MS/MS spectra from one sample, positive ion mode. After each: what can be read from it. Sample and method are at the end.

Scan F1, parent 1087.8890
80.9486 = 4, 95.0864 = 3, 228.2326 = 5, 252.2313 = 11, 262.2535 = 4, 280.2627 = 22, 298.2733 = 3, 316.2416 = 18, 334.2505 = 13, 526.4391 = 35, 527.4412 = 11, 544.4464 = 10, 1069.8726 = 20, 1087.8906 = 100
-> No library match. No confident formula. Low-mass fragments fit 95.0864 C7H11+. RT = 790 s

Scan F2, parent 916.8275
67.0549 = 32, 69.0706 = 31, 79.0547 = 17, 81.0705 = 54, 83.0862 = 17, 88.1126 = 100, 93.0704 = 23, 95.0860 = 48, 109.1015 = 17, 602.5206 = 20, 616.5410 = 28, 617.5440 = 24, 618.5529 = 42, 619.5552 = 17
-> Composition C58H110NO6+; not identified further. Likely class: Glycerolipids. This scan alone may not settle the call. Confidence 0.91. RT = 791 s.
Assigned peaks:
  617.5440 = C39H71NO4+•
  616.5410 = C40H72O4+•
  602.5206 = C38H68NO4+
  109.1015 = C8H13+
  95.0860 = C7H11+
  93.0704 = C7H9+
  83.0862 = C6H11+
  81.0705 = C6H9+
  79.0547 = C6H7+
  69.0706 = C5H9+
  67.0549 = C5H7+

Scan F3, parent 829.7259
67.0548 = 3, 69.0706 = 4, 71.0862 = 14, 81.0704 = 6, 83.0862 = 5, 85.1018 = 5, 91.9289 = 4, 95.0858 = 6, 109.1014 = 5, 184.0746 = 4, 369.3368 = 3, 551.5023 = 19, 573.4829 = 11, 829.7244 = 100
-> Tentatively the lipid HexCer 42:1;O2 (C48H93NO8, [M+NH4]+). This scan alone may not settle the call. Confidence 0.61. RT = 797 s.
Assigned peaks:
  829.7244 = C48H97N2O8+ precursor
  573.4829 = C32H65N2O6+
  551.5023 = C35H67O4+
  369.3368 = C23H45O3+
  184.0746 = C9H12O4+•
  109.1014 = C8H13+
  95.0858 = C7H11+
  85.1018 = C6H13+
  83.0862 = C6H11+
  81.0704 = C6H9+
  71.0862 = C5H11+
  69.0706 = C5H9+
  67.0548 = C5H7+

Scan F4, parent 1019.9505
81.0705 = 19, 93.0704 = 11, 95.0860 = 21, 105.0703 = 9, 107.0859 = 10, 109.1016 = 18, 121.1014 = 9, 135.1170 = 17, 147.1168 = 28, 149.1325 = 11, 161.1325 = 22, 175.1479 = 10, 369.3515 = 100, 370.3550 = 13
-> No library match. No confident formula. Low-mass fragments fit 161.1325 C12H17+, 149.1325 C11H17+, 147.1168 C11H15+, 135.1170 C10H15+, 121.1014 C9H13+, 109.1016 C8H13+, 107.0859 C8H11+, 105.0703 C8H9+, 95.0860 C7H11+, 93.0704 C7H9+, 81.0705 C6H9+. RT = 811 s

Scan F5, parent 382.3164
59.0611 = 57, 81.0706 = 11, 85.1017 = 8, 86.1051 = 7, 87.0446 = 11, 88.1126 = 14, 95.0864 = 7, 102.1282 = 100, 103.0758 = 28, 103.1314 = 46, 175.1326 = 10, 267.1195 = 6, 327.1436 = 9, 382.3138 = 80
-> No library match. No confident formula. Low-mass fragments fit 102.1282 C6H16N+, 95.0864 C7H11+, 88.1126 C5H14N+, 87.0446 C4H7O2+, 85.1017 C6H13+, 81.0706 C6H9+, 59.0611 C2H7N2+. RT = 822 s

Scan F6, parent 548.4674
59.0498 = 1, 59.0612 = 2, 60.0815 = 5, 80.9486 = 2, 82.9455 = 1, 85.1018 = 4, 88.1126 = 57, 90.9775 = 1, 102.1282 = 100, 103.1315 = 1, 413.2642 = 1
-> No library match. Formula candidates: C34H62NO4+ (score 0.85, explains 77%). Low-mass fragments fit 102.1282 C6H16N+, 88.1126 C5H14N+, 60.0815 C3H10N+. RT = 832 s

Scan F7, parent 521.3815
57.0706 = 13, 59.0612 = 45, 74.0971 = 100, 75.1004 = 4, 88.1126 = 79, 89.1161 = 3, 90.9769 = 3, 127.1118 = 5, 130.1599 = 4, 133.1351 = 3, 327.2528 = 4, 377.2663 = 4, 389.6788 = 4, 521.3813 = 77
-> Composition C29H54NaO6+; not identified further. Another ion of the same compound would help confirm this. Some main peaks are unassigned, so the spectrum may be mixed. RT = 845 s

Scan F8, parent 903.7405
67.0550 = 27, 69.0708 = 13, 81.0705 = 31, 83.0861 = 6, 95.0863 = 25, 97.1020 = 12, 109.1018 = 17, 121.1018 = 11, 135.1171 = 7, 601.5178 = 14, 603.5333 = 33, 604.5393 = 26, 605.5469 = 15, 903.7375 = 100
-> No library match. No confident formula. Low-mass fragments fit 135.1171 C10H15+, 121.1018 C9H13+, 109.1018 C8H13+, 97.1020 C7H13+, 95.0863 C7H11+, 83.0861 C6H11+, 81.0705 C6H9+, 69.0708 C5H9+, 67.0550 C5H7+. RT = 850 s

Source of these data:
Organism or sample type: Homo sapiens
Study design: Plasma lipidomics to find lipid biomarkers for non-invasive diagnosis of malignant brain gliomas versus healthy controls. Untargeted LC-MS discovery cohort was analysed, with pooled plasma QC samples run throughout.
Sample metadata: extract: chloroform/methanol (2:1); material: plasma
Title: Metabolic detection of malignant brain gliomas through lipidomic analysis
